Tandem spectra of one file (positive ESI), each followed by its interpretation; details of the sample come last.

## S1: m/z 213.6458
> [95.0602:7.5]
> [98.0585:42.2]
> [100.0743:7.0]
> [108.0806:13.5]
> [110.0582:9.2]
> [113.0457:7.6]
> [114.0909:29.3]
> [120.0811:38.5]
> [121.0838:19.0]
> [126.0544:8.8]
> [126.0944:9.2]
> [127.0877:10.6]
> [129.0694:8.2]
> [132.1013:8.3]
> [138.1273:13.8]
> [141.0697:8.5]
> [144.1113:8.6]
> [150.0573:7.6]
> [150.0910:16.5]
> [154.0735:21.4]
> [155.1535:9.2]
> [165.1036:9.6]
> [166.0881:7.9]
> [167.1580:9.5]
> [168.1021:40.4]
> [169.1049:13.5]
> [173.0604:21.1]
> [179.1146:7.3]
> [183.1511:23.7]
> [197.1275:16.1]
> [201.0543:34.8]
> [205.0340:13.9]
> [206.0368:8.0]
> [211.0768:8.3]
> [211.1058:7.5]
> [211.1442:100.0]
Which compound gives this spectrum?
Formula: undetermined. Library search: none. It comes off at 273 s.

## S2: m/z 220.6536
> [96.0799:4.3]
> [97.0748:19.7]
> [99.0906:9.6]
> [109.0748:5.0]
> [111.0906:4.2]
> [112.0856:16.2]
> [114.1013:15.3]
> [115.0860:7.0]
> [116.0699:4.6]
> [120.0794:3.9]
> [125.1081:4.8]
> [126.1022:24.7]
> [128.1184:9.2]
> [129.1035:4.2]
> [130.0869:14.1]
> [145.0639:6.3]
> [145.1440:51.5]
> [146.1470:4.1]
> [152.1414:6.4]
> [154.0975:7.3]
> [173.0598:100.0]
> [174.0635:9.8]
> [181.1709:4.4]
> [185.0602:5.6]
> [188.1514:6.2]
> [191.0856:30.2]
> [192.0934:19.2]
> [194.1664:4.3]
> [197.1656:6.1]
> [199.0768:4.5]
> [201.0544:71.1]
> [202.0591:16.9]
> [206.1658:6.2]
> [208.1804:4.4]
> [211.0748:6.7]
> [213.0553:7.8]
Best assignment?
Formula: undetermined. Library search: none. It comes off at 279 s.

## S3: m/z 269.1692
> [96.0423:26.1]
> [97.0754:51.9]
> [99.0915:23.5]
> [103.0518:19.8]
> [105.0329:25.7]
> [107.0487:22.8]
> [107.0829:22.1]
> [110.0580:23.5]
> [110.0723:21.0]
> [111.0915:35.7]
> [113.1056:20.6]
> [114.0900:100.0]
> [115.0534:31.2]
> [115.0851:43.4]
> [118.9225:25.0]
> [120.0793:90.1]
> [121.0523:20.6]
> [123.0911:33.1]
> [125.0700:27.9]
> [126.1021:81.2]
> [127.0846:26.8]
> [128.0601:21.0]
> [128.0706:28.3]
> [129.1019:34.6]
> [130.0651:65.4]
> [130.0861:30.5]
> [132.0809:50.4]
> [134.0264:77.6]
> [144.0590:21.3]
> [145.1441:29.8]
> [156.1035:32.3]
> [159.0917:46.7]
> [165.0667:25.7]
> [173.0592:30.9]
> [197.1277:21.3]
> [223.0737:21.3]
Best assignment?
By mass alone: 145.1441 C6H17N4+, 115.0851 C5H11N2O+, 113.1056 C6H13N2+, 99.0915 C5H11N2+. Formula: undetermined. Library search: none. It comes off at 265 s.

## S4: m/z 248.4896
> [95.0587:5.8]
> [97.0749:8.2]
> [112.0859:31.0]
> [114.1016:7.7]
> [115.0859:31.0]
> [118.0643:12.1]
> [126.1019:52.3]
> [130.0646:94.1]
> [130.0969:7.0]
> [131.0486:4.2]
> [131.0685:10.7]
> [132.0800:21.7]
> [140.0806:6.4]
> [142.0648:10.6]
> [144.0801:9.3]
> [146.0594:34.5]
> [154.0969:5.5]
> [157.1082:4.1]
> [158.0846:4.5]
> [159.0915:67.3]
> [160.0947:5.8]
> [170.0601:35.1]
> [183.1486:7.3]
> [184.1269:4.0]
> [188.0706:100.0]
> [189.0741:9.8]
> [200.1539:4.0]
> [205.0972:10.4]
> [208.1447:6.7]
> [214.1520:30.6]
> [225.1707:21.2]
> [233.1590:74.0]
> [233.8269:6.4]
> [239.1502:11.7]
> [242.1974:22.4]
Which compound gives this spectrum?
Formula: undetermined. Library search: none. It comes off at 271 s.

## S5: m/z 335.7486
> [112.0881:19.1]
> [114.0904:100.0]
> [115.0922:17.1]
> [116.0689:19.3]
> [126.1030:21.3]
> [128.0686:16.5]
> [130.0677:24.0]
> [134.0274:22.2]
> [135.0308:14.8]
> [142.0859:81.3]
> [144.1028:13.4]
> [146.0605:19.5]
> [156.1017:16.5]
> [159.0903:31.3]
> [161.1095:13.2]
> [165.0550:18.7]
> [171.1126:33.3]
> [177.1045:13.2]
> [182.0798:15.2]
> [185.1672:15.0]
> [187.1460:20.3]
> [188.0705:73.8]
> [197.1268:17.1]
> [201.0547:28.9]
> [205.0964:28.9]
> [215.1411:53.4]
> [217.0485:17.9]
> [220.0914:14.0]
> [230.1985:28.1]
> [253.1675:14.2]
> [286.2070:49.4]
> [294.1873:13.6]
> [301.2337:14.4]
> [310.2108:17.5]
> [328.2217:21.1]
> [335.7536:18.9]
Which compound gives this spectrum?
By mass alone: 116.0689 C5H10NO2+. Formula: undetermined. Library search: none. It comes off at 290 s.

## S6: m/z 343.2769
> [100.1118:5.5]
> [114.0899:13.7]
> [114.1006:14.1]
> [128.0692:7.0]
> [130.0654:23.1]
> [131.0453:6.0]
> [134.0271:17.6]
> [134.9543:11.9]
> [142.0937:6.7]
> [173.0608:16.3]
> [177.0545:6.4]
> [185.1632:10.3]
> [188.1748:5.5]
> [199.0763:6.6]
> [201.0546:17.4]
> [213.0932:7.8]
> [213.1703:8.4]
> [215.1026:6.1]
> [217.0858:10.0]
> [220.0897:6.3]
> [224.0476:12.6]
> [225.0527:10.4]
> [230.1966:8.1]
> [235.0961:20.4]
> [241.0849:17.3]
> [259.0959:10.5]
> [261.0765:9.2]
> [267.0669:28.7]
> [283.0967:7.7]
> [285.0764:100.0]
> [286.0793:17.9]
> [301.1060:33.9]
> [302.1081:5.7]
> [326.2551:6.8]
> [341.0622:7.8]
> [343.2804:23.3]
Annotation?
Ion formula probably C16H35N6O2+. This scan alone may not settle the call. Some main peaks are unassigned, so the spectrum may be mixed. It comes off at 300 s.

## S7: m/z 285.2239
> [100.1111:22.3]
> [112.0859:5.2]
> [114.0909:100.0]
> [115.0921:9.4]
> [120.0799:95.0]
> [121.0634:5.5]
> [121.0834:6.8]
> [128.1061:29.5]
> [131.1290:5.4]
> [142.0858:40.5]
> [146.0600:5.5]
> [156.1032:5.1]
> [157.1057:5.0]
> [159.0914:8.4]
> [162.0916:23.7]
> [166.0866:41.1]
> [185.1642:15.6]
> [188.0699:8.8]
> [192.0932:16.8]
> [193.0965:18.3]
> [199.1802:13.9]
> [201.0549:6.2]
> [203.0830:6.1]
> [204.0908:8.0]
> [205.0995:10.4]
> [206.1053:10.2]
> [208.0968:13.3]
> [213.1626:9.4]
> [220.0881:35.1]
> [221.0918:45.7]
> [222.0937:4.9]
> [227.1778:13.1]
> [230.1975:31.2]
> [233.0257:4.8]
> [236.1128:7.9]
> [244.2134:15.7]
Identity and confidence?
By mass alone: 131.1290 C5H15N4+, 100.1111 C6H14N+. Formula: undetermined. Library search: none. It comes off at 275 s.

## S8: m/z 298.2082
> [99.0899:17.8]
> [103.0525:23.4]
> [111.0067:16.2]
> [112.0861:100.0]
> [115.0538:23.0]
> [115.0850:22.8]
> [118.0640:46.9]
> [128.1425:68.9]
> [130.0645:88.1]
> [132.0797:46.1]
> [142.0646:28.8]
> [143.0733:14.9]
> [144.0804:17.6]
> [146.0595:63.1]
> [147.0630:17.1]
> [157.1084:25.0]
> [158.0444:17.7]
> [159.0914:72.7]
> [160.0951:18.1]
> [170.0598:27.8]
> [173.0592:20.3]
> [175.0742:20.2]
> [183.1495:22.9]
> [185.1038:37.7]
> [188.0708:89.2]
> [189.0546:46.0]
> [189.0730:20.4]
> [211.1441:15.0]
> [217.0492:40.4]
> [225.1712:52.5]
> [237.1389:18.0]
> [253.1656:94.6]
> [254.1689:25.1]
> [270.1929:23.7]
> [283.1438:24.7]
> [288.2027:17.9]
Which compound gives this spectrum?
By mass alone: 128.1425 C8H18N+, 115.0850 C5H11N2O+, 99.0899 C5H11N2+. Formula: undetermined. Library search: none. It comes off at 293 s.

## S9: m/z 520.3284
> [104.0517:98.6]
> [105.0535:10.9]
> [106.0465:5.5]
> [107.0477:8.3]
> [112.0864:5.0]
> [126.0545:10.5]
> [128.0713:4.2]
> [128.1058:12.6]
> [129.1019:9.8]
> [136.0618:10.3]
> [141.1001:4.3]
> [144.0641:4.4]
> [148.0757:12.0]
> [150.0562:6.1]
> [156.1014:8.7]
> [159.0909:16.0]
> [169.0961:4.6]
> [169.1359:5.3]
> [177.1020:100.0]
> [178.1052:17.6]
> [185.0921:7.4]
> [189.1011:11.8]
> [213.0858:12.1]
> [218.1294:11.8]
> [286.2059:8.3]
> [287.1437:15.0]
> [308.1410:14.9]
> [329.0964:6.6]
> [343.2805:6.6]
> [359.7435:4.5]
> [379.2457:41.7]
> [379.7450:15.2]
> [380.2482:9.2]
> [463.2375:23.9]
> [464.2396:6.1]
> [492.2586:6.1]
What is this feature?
Ion formula probably C22H50NO12+. This scan alone may not settle the call. Some main peaks are unassigned, so the spectrum may be mixed. It comes off at 292 s.

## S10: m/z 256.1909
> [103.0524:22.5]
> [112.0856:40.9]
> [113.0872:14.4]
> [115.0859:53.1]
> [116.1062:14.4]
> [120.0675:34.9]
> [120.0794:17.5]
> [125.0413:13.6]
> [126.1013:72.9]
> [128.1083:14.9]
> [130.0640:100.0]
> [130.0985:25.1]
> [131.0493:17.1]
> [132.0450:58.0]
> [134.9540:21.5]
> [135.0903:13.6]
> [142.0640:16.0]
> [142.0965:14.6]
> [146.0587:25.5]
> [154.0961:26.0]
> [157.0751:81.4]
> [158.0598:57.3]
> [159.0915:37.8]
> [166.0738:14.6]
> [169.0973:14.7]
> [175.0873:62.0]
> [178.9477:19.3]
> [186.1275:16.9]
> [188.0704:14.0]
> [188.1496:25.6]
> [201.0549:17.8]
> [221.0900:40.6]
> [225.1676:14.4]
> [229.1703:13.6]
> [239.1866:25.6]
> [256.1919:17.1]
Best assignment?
Formula: undetermined. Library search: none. It comes off at 269 s.

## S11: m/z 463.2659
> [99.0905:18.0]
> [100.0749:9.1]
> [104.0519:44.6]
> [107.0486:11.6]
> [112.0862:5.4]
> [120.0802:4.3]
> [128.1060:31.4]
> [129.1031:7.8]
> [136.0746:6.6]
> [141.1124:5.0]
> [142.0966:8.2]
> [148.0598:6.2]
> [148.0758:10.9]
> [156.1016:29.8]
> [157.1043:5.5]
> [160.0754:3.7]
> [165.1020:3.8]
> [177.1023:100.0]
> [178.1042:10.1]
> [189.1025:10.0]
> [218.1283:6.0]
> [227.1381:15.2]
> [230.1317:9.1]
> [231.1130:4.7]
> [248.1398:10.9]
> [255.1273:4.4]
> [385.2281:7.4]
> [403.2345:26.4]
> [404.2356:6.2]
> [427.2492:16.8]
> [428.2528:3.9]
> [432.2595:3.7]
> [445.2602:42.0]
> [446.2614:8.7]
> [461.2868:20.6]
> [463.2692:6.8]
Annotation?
By mass alone: 129.1031 C6H13N2O+, 99.0905 C5H11N2+. Formula: undetermined. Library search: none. It comes off at 266 s.

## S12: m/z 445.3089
> [98.0825:6.0]
> [99.0904:74.5] (C5H11N2+)
> [100.0743:28.3] (C5H10NO+)
> [100.0935:8.2]
> [104.0528:4.4]
> [114.0998:3.8]
> [128.1063:19.4] (C7H14NO+)
> [129.1032:6.4] (C6H13N2O+)
> [130.0852:31.2] (C6H12NO2+)
> [141.1131:14.4] (C6H13N4+)
> [142.0967:16.0] (C6H12N3O+)
> [145.1444:4.7] (C6H17N4+)
> [147.1121:35.1] (C6H15N2O2+)
> [156.1026:11.4] (C8H14NO2+)
> [159.0916:4.1] (C10H11N2+)
> [167.1554:6.5]
> [195.1499:6.0] (C11H19N2O+)
> [201.0542:14.2] (C12H9O3+)
> [212.1748:15.5] (C11H22N3O+)
> [237.1721:7.2] (C12H21N4O+)
> [255.1791:5.6]
> [269.1859:8.9]
> [286.2069:4.8]
> [297.0762:15.4]
> [298.0811:4.8]
> [367.2697:19.9] (C19H35N4O3+)
> [368.2737:4.4]
> [372.2378:5.2]
> [379.2452:6.5] (C18H31N6O3+)
> [379.7480:5.4]
> [409.2922:54.7] (C20H37N6O3+)
> [410.2940:11.7]
> [427.3023:100.0] (C20H39N6O4+)
> [428.3070:24.4]
> [429.3097:6.0]
> [445.3130:20.5] (C20H41N6O5+ precursor)
Which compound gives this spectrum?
Ion formula probably C20H41N6O5+. Another ion of the same compound would help confirm this. It comes off at 276 s.

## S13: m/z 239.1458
> [103.0537:2.8]
> [105.0437:13.0] (C6H5N2+)
> [105.0688:6.9] (C8H9+)
> [108.0800:9.2] (C7H10N+)
> [120.0796:11.6] (C8H10N+)
> [121.0756:2.6]
> [122.0831:5.2]
> [123.0896:2.3]
> [124.0389:12.0] (C6H6NO2+)
> [130.0634:5.9] (C9H8N+)
> [132.0793:2.6]
> [134.0956:21.6] (C9H12N+)
> [135.0979:3.5]
> [136.1115:100.0] (C9H14N+)
> [137.1149:11.4]
> [153.1379:6.4] (C9H17N2+)
> [161.1077:16.4] (C10H13N2+)
> [162.0908:2.2]
> [162.1100:2.7]
> [173.0597:3.0]
> [177.1388:2.4]
> [178.1340:14.2] (C10H16N3+)
> [179.1352:2.6]
> [195.1608:21.5] (C10H19N4+)
> [204.1135:22.5] (C11H14N3O+)
> [205.1160:3.5]
> [220.1443:5.0]
> [239.1497:10.0] (C11H19N4O2+ precursor)
What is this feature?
Ion formula probably C11H19N4O2+. This spectrum alone may not be enough to confirm it. It comes off at 268 s.

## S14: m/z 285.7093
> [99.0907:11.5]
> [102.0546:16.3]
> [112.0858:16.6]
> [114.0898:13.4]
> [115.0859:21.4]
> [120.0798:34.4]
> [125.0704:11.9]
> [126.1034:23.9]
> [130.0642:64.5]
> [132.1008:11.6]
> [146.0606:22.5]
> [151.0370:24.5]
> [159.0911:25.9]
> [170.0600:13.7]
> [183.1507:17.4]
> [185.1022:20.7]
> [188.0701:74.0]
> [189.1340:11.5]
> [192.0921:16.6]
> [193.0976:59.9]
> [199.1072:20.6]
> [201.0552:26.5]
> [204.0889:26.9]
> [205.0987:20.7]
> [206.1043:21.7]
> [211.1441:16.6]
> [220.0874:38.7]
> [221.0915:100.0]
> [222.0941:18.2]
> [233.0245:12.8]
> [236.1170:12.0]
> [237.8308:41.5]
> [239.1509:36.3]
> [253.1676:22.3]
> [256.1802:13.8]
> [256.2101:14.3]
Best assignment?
Formula: undetermined. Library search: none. It comes off at 285 s.

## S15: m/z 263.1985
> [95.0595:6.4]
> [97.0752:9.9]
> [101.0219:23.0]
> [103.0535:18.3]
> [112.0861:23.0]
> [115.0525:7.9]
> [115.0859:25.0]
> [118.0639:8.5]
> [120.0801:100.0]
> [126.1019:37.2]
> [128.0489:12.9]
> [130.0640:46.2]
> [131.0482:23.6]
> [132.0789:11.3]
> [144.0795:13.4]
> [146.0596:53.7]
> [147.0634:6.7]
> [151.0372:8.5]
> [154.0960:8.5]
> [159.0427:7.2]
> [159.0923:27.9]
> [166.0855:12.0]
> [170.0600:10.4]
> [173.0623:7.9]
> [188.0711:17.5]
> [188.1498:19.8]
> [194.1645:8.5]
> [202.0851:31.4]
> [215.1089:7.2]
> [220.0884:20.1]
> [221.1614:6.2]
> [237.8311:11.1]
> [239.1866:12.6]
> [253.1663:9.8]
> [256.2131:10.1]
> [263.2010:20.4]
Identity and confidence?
By mass alone: 115.0859 C5H11N2O+. Formula: undetermined. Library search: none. It comes off at 280 s.

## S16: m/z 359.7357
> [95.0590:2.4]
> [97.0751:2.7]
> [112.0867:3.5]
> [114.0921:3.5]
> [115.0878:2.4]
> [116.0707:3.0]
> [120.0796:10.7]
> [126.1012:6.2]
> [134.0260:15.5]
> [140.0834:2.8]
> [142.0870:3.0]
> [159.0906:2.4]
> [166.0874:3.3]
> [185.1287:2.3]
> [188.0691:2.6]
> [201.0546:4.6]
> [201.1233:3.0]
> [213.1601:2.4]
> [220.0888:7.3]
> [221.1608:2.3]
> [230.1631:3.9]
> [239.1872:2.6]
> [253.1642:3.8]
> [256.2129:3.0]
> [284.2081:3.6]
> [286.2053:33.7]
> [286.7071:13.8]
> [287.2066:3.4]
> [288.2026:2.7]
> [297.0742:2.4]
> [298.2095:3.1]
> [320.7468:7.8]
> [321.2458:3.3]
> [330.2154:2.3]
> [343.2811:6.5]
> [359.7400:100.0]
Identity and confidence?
By mass alone: 142.0870 C7H12NO2+, 116.0707 C5H10NO2+. Formula: undetermined. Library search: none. It comes off at 290 s.

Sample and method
Sample origin: Photorhabdus or Xenorhabdus
Mass spectrometer: impact
Preparation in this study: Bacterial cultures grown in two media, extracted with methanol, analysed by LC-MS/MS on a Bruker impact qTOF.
Extract: methanol
Method: Bruker impact qTOF LC-MS/MS
Material: bacterial culture extract
Data set: PhotoXeno Thai screen
Accession: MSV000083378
